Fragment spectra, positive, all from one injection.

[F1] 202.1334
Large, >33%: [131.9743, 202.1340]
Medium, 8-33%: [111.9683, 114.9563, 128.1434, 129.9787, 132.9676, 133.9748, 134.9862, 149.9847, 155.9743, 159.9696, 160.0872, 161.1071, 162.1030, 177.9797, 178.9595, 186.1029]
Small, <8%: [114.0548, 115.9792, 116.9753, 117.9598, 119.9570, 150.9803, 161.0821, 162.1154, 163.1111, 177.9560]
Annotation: Best ion formula, uncertain: C12H16N3+. The call may need more than this one scan. Eluted at 591 s.

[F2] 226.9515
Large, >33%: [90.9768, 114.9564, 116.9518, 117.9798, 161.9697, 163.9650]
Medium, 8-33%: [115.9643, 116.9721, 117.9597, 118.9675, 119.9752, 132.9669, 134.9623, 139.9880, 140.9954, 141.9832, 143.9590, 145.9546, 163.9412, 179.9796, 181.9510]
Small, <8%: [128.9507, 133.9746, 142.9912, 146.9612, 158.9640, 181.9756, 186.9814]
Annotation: Reads as inorganic or metal-containing ion. Estimated probability 0.80. Eluted at 599 s.

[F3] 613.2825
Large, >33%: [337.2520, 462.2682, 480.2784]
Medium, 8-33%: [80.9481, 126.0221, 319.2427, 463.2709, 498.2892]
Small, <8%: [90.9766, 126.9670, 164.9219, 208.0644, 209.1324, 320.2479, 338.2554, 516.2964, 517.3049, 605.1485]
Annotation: Tentatively 3-Sulfocholyltaurine, CC(CCC(=O)NCCS(=O)(=O)O)C1CCC2C3C(O)CC4CC(OS(=O)(=O)O)CCC4(C)C3CC(O)C12C or a related isomer (C26H45NO10S2, [M+NH4]+). Estimated probability 0.52. Eluted at 602 s.
Assigned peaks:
- m/z 498.2892 C23H48NO6S2+
- m/z 208.0644 C7H14NO4S+
- m/z 126.9670 C5H3S2+
- m/z 126.0221 C2H8NO3S+
Possible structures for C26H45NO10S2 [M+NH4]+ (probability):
- 3-Sulfocholyltaurine, CC(CCC(=O)NCCS(=O)(=O)O)C1CCC2C3C(O)CC4CC(OS(=O)(=O)O)CCC4(C)C3CC(O)C12C 14%
- CC(CCC(=O)NCCS(=O)(=O)O)C1CCC2C3C(OS(=O)(=O)O)CC4CC(O)CCC4(C)C3CC(O)C12C 14%
- CC(CCC(=O)NCCS(=O)(=O)O)C1CCC2C3C(O)CC4CC(O)CCC4(C)C3CC(OS(=O)(=O)O)C12C (in silico) 3%
- something else 69%

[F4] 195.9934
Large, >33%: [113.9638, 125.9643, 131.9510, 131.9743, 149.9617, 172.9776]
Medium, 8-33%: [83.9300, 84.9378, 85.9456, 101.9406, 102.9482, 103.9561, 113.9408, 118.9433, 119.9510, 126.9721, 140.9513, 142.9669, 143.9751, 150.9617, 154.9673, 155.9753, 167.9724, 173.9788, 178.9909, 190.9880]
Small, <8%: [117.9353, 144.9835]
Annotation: Reads as inorganic or metal-containing ion. Estimated probability 0.80. Eluted at 604 s.

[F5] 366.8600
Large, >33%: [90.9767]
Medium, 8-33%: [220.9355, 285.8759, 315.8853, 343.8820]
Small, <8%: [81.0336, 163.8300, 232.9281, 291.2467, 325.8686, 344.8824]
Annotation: Reads as inorganic or metal-containing ion. Estimated probability 0.80. Eluted at 607 s.

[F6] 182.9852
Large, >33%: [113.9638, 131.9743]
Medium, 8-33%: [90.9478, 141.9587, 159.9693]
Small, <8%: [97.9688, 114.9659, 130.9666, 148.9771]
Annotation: Reads as inorganic or metal-containing ion. Estimated probability 0.80. Eluted at 609 s.

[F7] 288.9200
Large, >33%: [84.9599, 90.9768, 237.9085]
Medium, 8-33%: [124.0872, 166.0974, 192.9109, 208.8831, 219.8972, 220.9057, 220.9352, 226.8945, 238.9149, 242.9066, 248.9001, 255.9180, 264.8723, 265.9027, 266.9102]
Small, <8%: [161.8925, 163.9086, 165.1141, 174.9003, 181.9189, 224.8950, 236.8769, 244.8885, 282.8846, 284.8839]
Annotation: Reads as inorganic or metal-containing ion. Estimated probability 0.80. Eluted at 609 s.

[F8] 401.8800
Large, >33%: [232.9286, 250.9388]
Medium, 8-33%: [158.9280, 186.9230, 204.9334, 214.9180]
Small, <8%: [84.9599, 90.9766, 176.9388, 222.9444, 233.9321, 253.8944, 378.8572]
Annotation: Reads as inorganic or metal-containing ion. Estimated probability 0.80. Eluted at 612 s.

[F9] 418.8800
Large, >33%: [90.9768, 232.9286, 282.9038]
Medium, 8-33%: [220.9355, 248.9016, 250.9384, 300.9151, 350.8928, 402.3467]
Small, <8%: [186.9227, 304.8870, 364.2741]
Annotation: Reads as inorganic or metal-containing ion. Estimated probability 0.80. Eluted at 624 s.

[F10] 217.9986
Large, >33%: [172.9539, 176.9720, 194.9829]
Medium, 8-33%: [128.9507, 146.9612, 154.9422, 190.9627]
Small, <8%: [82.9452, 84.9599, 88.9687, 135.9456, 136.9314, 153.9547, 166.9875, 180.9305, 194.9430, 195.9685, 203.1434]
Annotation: Reads as inorganic or metal-containing ion. Estimated probability 0.80. Eluted at 625 s.

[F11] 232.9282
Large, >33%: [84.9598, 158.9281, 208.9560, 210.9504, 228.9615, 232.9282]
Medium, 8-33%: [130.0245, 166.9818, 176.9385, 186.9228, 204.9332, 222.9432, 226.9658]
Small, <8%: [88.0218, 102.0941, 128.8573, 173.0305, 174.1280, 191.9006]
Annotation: Reads as inorganic or metal-containing ion. Estimated probability 0.80. Eluted at 629 s.

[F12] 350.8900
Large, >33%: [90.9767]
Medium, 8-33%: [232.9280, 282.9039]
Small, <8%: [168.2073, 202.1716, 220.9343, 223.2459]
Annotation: Reads as inorganic or metal-containing ion. Estimated probability 0.80. Eluted at 634 s.

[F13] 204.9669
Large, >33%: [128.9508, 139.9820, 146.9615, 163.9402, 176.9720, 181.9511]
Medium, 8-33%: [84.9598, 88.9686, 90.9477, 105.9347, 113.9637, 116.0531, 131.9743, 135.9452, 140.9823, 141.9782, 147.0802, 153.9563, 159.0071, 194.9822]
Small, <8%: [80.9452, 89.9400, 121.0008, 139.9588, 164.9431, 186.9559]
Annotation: Reads as inorganic or metal-containing ion. Estimated probability 0.80. Eluted at 635 s.

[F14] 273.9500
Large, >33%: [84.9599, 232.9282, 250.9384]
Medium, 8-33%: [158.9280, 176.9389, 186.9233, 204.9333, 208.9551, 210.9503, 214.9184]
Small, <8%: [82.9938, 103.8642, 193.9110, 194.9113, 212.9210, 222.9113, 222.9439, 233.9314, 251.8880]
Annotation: Reads as inorganic or metal-containing ion. Estimated probability 0.80. Eluted at 639 s.

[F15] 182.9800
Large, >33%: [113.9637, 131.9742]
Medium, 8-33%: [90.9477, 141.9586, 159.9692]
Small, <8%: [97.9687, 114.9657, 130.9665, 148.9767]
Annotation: Reads as inorganic or metal-containing ion. Estimated probability 0.80. Eluted at 646 s.

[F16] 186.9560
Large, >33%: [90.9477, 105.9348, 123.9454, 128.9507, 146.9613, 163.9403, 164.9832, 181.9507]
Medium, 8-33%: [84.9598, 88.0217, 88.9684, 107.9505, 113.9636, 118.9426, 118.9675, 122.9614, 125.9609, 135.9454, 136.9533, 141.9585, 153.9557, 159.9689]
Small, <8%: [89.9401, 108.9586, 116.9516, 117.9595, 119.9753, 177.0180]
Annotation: Reads as inorganic or metal-containing ion. Estimated probability 0.80. Eluted at 648 s.

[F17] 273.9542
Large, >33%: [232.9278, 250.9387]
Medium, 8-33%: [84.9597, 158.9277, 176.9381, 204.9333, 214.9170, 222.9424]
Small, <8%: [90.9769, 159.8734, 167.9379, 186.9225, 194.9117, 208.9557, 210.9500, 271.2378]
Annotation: Reads as inorganic or metal-containing ion. Estimated probability 0.80. Eluted at 650 s.

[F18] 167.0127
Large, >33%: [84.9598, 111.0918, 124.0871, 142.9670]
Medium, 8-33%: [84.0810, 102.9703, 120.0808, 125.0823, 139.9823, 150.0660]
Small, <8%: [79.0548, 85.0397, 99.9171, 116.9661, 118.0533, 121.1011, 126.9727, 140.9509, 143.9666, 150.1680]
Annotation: No annotation. Eluted at 720 s.

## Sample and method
Instrument: Q Exactive
Sample metadata: run type: blank
Title: ONR MouseStudy
Tags: Sleep Disruption
